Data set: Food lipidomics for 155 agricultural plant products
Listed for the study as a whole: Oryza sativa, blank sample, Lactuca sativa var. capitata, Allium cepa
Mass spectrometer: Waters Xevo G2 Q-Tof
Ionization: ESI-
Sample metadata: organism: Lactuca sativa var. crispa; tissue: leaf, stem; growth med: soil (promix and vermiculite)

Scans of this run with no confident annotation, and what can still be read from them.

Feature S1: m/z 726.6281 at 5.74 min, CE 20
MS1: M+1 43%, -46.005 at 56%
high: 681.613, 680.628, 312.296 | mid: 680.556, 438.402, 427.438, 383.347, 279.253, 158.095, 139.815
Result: Ion formula probably C43H84NO7-. Some main peaks are unassigned, so the spectrum may be mixed.

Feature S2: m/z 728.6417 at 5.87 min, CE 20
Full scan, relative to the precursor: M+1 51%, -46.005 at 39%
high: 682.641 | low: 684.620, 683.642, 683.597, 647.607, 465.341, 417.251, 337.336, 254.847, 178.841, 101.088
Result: Ion formula probably C43H86NO7-. Likely class: Sphingolipids. Estimated probability 0.81.
Peaks: 682.641 = C42H84NO5- (loss of CH2O2); 684.620 = C41H82NO6- (loss of C2H4O)

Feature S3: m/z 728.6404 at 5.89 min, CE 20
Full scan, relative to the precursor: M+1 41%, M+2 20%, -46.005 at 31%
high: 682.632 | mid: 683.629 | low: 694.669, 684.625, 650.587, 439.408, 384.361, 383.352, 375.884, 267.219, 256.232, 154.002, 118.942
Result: The ion is C43H86NO7-. Likely class: Sphingolipids. This scan alone may not settle the call. Estimated probability 0.98.
Peaks: 383.352 = C24H47O3-; 682.632 = C42H84NO5- (loss of CH2O2)

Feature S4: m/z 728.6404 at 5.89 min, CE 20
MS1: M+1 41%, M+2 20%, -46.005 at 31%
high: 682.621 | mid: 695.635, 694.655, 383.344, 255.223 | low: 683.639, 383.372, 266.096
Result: The ion is C43H86NO7-. This scan alone may not settle the call. Some main peaks are unassigned, so the spectrum may be mixed.

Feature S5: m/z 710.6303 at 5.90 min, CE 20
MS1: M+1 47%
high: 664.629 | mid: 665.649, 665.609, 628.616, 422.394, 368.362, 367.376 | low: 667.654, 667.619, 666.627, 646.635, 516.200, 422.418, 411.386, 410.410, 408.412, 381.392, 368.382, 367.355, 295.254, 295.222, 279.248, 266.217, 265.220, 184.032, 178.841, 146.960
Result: Ion formula probably C43H84NO6-. Estimated probability 0.81.
Peaks: 265.220 = C17H29O2-; 367.355 = C24H47O2-; 411.386 = C26H51O3-; 664.629 = C42H82NO4- (loss of CH2O2); 665.609 = C42H81O5- (loss of CH3NO); 667.619 = C42H83O5- (loss of HNCO)

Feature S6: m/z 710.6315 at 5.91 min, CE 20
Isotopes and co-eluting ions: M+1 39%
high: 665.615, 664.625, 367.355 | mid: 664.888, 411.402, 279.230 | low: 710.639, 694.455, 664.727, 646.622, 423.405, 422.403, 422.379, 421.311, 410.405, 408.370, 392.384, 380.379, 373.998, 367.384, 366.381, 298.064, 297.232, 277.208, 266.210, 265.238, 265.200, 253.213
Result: Ion formula probably C43H84NO6-. Estimated probability 0.80.
Peaks: 265.200 = C13H29O5-; 266.210 = C16H28NO2-; 279.230 = C18H31O2-; 367.355 = C24H47O2-; 410.405 = C26H52NO2-; 422.403 = C27H52NO2-; 646.622 = C42H80NO3- (loss of CH2O2 + H2O); 664.625 = C42H82NO4- (loss of CH2O2); 665.615 = C42H81O5- (loss of CH3NO); 710.639 = precursor

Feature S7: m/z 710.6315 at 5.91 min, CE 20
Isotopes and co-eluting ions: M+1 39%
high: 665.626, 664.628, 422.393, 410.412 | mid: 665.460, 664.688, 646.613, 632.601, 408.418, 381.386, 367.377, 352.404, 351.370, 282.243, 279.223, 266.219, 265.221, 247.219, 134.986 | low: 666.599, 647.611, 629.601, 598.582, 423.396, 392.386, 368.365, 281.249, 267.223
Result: Ion formula probably C43H84NO6-. Estimated probability 0.80.
Peaks: 281.249 = C18H33O2-; 282.243 = C17H32NO2-; 408.418 = C27H54NO-; 598.582 = C37H76NO4-; 632.601 = C41H78NO3- (loss of C2H6O3); 646.613 = C42H80NO3- (loss of CH2O2 + H2O); 664.628 = C42H82NO4- (loss of CH2O2); 666.599 = C41H80NO5- (loss of C2H4O)

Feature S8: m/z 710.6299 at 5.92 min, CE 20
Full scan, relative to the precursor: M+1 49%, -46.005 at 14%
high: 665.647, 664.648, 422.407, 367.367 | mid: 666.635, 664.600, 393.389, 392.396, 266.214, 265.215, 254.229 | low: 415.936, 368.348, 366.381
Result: The ion is C43H84NO6-. This scan alone may not settle the call. Some main peaks are unassigned, so the spectrum may be mixed.
